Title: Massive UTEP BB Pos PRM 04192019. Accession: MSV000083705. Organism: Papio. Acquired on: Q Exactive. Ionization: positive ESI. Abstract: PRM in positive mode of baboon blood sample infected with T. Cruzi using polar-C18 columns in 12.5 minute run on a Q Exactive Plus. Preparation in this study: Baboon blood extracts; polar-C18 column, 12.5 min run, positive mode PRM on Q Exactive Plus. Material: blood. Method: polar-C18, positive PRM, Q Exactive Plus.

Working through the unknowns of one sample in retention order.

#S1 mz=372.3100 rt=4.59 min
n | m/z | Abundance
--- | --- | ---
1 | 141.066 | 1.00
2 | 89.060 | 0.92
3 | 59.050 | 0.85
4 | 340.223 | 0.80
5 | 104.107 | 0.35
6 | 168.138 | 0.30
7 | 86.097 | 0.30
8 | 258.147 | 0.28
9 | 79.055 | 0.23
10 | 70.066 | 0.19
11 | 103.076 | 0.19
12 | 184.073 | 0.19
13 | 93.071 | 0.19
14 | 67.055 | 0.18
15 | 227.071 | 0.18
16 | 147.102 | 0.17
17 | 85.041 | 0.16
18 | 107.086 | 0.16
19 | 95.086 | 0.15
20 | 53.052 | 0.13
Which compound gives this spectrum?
Best ion formula, uncertain: C21H42NO4+. A better scan would help confirm this.
Peak formulas, by exact mass: 59.050: C3H7O+ | 67.055: C5H7+ | 70.066: C4H8N+ | 79.055: C6H7+ | 86.097: C5H12N+ | 93.071: C7H9+ | 95.086: C7H11+ | 103.076: C5H11O2+ | 104.107: C5H14NO+ | 107.086: C8H11+ | 147.102: C7H15O3+ | 168.138: C10H18NO+

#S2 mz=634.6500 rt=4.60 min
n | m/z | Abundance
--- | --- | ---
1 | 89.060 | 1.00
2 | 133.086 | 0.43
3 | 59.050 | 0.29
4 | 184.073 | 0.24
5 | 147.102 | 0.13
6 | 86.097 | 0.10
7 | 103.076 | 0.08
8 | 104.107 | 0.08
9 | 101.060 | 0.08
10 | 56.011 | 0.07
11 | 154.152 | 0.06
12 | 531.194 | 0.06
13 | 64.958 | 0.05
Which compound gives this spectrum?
Small ions: 104.107 C5H14NO+, 89.060 C4H9O2+, 86.097 C5H12N+, 59.050 C3H7O+.

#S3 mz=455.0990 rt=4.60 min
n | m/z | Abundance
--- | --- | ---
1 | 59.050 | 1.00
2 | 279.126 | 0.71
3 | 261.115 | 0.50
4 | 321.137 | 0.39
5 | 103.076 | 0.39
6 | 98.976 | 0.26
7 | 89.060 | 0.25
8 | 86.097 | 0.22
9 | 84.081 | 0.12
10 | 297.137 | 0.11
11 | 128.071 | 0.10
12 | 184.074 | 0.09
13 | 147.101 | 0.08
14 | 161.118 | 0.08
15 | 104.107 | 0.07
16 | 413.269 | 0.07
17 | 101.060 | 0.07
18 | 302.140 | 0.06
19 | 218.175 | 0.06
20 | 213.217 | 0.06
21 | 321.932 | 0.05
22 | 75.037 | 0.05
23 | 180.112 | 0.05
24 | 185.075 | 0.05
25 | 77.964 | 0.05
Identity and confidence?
Small ions: 104.107 C5H14NO+, 89.060 C4H9O2+, 86.097 C5H12N+, 84.081 C5H10N+, 59.050 C3H7O+.
